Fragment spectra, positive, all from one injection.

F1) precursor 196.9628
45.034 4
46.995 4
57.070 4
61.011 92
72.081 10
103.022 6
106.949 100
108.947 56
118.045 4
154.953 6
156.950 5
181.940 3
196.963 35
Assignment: Ion formula probably C5H10BrOS+. Elutes at 13.4 min.
Chance of each structure for C5H10BrOS [M]+: C[S+](C)CC(=O)CBr (in silico): 5% | CC(Br)C(=O)[S+](C)C (in silico): 4% | CC(=O)C(Br)[S+](C)C (in silico): 3% | something else: 88%
Assigned peaks: 45.034 = C2H5O+ (loss of C3H5BrS) | 57.070 = C4H9+ (loss of CHBrOS) | 61.011 = C2H5S+ (loss of C3H5BrO) | 103.022 = C4H7OS+ (loss of CH3Br) | 106.949 = C2H4Br+ (loss of C3H6OS) | 154.953 = C3H8BrS+ (loss of C2H2O) | 196.963 = C5H10BrOS+ (precursor)

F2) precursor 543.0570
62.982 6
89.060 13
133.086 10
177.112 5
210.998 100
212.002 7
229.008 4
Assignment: Low-mass fragments fit 133.086 C6H13O3+, 89.060 C4H9O2+. Elutes at 13.5 min.

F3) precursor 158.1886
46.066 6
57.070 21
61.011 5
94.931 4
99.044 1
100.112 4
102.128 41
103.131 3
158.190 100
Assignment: C10H24N+; most likely C10H23N as [M+H]+. No structure assigned. Elutes at 13.7 min.
Chance of each structure for C10H23N [M+H]+: N-butyl-N-ethylbutan-1-amine, CCCCN(CC)CCCC: 8% | N,N-dipropylbutan-1-amine, CCCCN(CCC)CCC: 6% | something else: 86%
Assigned peaks: 46.066 = C2H8N+ (loss of C8H16) | 57.070 = C4H9+ (loss of C6H15N) | 100.112 = C6H14N+ (loss of C4H10) | 102.128 = C6H16N+ (loss of C4H8) | 158.190 = C10H24N+ (precursor)

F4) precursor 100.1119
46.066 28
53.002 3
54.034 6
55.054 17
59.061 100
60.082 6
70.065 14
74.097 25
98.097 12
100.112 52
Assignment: C6H14N+; most likely C6H13N as [M+H]+. No structure assigned. Elutes at 13.8 min.

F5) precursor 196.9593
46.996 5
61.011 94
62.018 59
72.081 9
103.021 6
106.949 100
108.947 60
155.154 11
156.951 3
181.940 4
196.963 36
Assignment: Unknown. Elutes at 14.0 min.

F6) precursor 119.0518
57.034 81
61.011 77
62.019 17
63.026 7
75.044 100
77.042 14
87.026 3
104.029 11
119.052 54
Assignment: The ion is C5H11OS+. Class: Organooxygen compounds. Elutes at 14.4 min.
Assigned peaks: 57.034 = C3H5O+ (loss of C2H6S) | 61.011 = C2H5S+ (loss of C3H6O) | 63.026 = C2H7S+ (loss of C3H4O) | 77.042 = C3H9S+ (loss of C2H2O) | 119.052 = C5H11OS+ (precursor)

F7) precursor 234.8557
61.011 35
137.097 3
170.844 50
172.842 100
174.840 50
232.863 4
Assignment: Likely inorganic or metal-containing ion. Elutes at 14.6 min.

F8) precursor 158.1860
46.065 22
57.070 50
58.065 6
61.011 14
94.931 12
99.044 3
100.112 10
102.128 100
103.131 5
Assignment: Not annotated. Elutes at 14.7 min.

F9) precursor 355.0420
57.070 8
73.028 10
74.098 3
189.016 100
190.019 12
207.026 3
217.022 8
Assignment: Low-mass fragments fit 73.028 C3H5O2+, 57.070 C4H9+. Elutes at 14.8 min.

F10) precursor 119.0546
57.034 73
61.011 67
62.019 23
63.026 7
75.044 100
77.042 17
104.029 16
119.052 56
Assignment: C5H11OS+; most likely C5H10OS as [M+H]+. No structure assigned. Elutes at 14.8 min.
Assigned peaks: 57.034 = C3H5O+ (loss of C2H6S) | 61.011 = C2H5S+ (loss of C3H6O) | 63.026 = C2H7S+ (loss of C3H4O) | 77.042 = C3H9S+ (loss of C2H2O) | 119.052 = C5H11OS+ (precursor)

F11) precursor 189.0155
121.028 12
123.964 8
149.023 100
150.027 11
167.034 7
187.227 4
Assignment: Ion formula probably C8H6NaO4+. This scan alone may not settle the call. Elutes at 14.8 min.
Chance of each structure for C8H6O4 [M+Na]+: Terephthalic acid, O=C(O)c1ccc(C(=O)O)cc1: 17% | something else: 83%
Assigned peaks: 121.028 = C7H5O2+ (loss of CHNaO2) | 149.023 = C8H5O3+ (loss of HNaO)

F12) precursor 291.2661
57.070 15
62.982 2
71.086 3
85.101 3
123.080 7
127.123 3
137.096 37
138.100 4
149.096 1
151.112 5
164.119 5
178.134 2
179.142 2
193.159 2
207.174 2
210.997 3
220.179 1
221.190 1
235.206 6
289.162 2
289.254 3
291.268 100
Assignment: Ion formula probably C20H35O+. Elutes at 14.8 min.
Assigned peaks: 57.070 = C4H9+ | 71.086 = C5H11+ | 85.101 = C6H13+ | 123.080 = C8H11O+ (loss of C12H24) | 137.096 = C9H13O+ (loss of C11H22) | 151.112 = C10H15O+ (loss of C10H20) | 164.119 = C11H16O+• | 193.159 = C13H21O+ (loss of C7H14) | 207.174 = C14H23O+ (loss of C6H12) | 235.206 = C16H27O+ (loss of C4H8) | 291.268 = C20H35O+ (precursor)

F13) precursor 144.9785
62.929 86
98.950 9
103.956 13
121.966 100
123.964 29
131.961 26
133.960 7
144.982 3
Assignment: Likely inorganic or metal-containing ion. Elutes at 14.9 min.

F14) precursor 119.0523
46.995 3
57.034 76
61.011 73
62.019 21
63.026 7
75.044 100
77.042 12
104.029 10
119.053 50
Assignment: The ion is C5H11OS+. Class: Organooxygen compounds. Elutes at 14.9 min.
Assigned peaks: 57.034 = C3H5O+ (loss of C2H6S) | 61.011 = C2H5S+ (loss of C3H6O) | 63.026 = C2H7S+ (loss of C3H4O) | 77.042 = C3H9S+ (loss of C2H2O) | 119.053 = C5H11OS+ (precursor)

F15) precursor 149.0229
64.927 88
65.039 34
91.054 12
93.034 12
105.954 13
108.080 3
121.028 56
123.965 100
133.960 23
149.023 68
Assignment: The ion is C8H5O3+. Much of the strong signal is not assigned to this ion. Elutes at 15.2 min.

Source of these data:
Source: Taonia atomaria
Acquired on: LCMS-qTOF
Preparation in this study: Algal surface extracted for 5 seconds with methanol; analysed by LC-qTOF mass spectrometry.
Material: algal surface extract
Extract: methanol, 5 s surface rinse
Data set: Taonia atomaria COHESION project surface extract
Keywords: Seaweed, Surface, Brown algae, Surface metabolites
Repository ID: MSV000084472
